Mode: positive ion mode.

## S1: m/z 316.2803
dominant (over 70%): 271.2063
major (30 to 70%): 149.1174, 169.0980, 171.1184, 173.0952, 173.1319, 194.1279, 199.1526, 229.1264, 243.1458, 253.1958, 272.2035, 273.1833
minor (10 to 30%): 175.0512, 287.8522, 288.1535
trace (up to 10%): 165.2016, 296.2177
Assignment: Tentative composition C18H38NO3+. This scan alone may not settle the call. Some main peaks are unassigned, so the spectrum may be mixed. It comes off at 294 s.

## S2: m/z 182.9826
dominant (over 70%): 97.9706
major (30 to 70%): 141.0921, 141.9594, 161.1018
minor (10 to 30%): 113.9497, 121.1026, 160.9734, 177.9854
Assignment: Reads as inorganic or metal-containing ion. This scan alone may not settle the call. It comes off at 307 s.

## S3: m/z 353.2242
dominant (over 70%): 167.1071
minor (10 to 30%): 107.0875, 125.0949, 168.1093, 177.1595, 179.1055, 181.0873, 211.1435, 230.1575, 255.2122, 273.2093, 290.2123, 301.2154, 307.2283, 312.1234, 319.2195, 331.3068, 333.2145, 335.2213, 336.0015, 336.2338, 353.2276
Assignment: Tentative composition C22H29N2O2+. This scan alone may not settle the call. It comes off at 318 s.

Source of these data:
Acquired on: maXis
Study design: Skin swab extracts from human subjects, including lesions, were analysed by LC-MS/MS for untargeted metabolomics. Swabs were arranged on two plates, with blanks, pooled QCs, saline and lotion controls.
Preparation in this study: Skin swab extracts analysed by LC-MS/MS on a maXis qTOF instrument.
This injection: run type: pooled QC
Title: skin swabs
